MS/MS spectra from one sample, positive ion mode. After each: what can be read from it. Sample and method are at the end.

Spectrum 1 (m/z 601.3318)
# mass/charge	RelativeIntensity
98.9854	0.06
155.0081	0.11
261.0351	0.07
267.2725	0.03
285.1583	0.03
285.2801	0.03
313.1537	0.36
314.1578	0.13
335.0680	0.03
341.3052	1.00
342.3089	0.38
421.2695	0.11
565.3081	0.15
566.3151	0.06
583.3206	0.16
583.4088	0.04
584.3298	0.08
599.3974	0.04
Precursor loses H2O to 583.3206, C6H12O6 to 421.2695. A weak lead: LPI 18:0, C27H53O12P, [M+H]+. This ion alone may not settle the call. (p = 0.55). Retention 7.5 min.

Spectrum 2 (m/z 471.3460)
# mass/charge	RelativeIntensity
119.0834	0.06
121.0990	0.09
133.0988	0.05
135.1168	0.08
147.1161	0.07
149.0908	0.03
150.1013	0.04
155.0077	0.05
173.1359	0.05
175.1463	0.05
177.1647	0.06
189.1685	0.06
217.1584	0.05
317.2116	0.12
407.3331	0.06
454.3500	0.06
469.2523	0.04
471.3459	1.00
The ion is C30H47O4+. Retention 7.6 min.

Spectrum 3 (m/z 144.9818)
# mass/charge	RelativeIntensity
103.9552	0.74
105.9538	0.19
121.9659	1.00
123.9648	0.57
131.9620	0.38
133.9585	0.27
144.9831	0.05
Reads as inorganic or metal-containing ion. (p = 0.80). Retention 7.6 min.

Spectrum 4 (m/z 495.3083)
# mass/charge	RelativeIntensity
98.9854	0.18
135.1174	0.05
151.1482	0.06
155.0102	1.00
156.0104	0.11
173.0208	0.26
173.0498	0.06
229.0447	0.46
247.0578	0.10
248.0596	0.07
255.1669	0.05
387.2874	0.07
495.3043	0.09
C24H48O8P+; most likely C24H47O8P as [M+H]+. No structure assigned. Class: Glycerophospholipids. (p = 0.92). Retention 7.6 min.

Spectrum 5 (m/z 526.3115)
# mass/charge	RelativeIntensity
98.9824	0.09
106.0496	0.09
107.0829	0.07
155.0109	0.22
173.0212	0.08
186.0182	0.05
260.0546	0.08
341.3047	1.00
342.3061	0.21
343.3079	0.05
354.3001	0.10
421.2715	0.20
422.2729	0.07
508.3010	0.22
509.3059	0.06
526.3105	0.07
Precursor loses H2O to 508.3010. Likely the lipid LPS 18:0 (C24H48NO9P, [M+H]+). (p = 0.75). Retention 7.7 min.

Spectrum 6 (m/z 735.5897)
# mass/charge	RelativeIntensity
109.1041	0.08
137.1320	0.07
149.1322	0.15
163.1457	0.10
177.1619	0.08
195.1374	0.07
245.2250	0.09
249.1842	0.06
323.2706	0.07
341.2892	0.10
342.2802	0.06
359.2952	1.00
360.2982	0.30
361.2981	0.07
Tentatively CC(CCC(=O)OC1CCC2(C)C(CCC3C2CCC2(C)C(C(C)CCC(=O)O)CCC32)C1)C1CCC2C3CCC4CC(O)CCC4(C)C3CCC12C or a related isomer (C48H78O5, [M+H]+). This scan alone may not settle the call. (p = 0.50). Retention 7.7 min.
Ranked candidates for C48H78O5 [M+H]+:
CC(CCC(=O)OC1CCC2(C)C(CCC3C2CCC2(C)C(C(C)CCC(=O)O)CCC32)C1)C1CCC2C3CCC4CC(O)CCC4(C)C3CCC12C (0.18)
CC(CCC(=O)OC(=O)CCC(C)C1CCC2C3CCC4CC(O)CCC4(C)C3CCC12C)C1CCC2C3CCC4CC(O)CCC4(C)C3CCC12C (0.03)
not listed (0.79)

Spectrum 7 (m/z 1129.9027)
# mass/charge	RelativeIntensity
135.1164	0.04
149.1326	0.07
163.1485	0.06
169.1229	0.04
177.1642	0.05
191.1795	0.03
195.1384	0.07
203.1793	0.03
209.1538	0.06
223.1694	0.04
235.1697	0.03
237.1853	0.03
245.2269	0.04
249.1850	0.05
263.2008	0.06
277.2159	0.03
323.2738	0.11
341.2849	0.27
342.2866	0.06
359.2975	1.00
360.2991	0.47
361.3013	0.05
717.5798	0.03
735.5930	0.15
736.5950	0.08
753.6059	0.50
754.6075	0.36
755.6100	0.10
Fragments with one fitting formula: 163.1485 C12H19+, 149.1326 C11H17+. Retention 7.7 min.

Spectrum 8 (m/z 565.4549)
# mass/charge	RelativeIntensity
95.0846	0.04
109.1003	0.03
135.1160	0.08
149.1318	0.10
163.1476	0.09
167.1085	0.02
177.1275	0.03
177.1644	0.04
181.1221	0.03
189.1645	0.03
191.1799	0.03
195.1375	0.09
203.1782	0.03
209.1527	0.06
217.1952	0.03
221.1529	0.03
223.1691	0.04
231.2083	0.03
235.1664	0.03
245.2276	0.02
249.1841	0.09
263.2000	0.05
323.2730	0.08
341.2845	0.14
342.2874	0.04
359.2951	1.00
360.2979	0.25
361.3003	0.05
Fragments with one fitting formula: 163.1476 C12H19+, 149.1318 C11H17+, 135.1160 C10H15+. Retention 7.7 min.

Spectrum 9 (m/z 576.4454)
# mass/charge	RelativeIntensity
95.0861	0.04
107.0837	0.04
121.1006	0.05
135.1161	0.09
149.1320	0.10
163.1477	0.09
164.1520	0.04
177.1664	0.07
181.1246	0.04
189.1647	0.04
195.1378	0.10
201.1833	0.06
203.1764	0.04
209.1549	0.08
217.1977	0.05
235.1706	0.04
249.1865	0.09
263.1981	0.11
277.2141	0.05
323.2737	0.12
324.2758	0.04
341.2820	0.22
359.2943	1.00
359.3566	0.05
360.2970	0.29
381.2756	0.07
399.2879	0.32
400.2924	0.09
Fragments with one fitting formula: 163.1477 C12H19+, 149.1320 C11H17+, 135.1161 C10H15+. Retention 7.7 min.

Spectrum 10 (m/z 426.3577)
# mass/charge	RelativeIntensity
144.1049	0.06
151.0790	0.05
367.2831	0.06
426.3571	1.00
Precursor loses C3H9N to 367.2831. Best ion formula, uncertain: C25H48NO4+. Retention 7.8 min.

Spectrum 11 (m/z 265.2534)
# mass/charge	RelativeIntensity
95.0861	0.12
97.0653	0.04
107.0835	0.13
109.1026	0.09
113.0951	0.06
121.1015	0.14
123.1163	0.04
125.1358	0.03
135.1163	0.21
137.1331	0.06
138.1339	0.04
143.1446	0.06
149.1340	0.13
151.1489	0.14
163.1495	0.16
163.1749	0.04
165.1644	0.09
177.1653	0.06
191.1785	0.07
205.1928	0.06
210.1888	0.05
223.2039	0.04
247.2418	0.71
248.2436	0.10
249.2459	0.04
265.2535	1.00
Precursor loses H2O to 247.2418. C18H33O+; most likely C18H34O2 as [M+H-H2O]+. No structure assigned. This scan alone may not settle the call. (p = 0.78). Retention 8.1 min.

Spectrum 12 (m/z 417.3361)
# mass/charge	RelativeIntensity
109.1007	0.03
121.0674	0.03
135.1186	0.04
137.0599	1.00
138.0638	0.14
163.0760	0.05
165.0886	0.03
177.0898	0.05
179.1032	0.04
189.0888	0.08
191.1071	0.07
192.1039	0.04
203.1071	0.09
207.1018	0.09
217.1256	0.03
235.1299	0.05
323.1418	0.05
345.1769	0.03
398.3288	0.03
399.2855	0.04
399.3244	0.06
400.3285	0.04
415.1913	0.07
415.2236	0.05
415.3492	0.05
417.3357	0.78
The ion is C27H45O3+. This scan alone may not settle the call. (p = 0.92). Retention 8.1 min.

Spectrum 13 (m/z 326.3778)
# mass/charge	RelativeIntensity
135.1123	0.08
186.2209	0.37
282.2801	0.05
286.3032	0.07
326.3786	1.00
Tentatively Didecyl-dimethylammonium, CCCCCCCCCC[N+](C)(C)CCCCCCCCCC or a related isomer (C22H48N, [M]+). Class: Organonitrogen compounds. (p = 0.68). Retention 8.4 min.
Ranked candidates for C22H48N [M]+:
Didecyl-dimethylammonium, CCCCCCCCCC[N+](C)(C)CCCCCCCCCC (0.68)
not listed (0.32)

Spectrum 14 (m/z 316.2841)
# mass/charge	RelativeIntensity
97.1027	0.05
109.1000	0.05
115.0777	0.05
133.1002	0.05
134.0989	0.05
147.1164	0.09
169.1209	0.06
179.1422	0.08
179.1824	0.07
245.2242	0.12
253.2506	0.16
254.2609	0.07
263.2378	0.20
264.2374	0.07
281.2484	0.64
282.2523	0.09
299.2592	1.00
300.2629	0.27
Best ion formula, uncertain: C18H38NO3+. This ion alone may not settle the call. (p = 0.76). Retention 8.4 min.

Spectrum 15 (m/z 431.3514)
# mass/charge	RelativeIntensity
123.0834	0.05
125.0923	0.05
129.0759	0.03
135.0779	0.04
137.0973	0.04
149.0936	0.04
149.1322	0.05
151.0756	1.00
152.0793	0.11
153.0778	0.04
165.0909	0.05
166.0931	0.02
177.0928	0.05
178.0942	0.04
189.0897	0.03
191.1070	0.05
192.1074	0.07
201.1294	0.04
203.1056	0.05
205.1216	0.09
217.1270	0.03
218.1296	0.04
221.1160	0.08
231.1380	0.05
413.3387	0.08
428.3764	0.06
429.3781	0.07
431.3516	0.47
C28H47O3+; most likely C28H46O3 as [M+H]+. No structure assigned. Class: Prenol lipids. (p = 0.81). Retention 8.6 min.
Ranked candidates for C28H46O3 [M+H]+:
Cc1c(O)cc2c(c1C)OC(C)(C(=O)CCC(C)CCCC(C)CCCC(C)C)CC2 (in silico) (0.08)
Cc1c(O)cc2c(c1C)OC(C)(CCCC(C)CCCC(C)CCCC(C)C)CC2=O (0.04)
not listed (0.88)

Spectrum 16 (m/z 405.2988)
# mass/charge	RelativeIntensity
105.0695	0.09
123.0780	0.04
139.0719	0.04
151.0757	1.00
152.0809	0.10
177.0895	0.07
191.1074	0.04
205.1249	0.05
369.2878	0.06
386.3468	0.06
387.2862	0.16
C25H41O4+; most likely C25H40O4 as [M+H]+. No structure assigned. This scan alone may not settle the call. (p = 0.70). Retention 8.8 min.

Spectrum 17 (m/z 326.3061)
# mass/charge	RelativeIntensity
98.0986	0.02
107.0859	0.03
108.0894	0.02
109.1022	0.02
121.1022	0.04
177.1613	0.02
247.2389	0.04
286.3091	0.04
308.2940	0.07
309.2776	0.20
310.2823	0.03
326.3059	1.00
A weak lead: NAE 18:1, C20H39NO2, [M+H]+. (p = 0.59). Retention 8.8 min.

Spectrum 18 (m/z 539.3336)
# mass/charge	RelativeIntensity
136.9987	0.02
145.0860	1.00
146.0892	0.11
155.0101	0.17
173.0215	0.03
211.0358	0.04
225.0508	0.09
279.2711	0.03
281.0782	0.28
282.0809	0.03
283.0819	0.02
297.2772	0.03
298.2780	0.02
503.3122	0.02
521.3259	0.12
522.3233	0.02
Best ion formula, uncertain: C26H52O9P+. Retention 8.8 min.

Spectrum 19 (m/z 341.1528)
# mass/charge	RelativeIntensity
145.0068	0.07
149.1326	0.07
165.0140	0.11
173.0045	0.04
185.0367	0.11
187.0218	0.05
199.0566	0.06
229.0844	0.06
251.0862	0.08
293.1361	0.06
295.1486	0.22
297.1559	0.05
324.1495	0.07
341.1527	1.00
Best ion formula, uncertain: C18H26ClO4+. This scan alone may not settle the call. Retention 8.9 min.

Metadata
Sample origin: Homo sapiens
MS platform: maXis
Study design: Fecal samples from people with cystic fibrosis were profiled by LC-MS for GNPS analysis.
Run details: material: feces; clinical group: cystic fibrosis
Dataset: CF Fecal study
Tags: cystic fibrosis, fecal
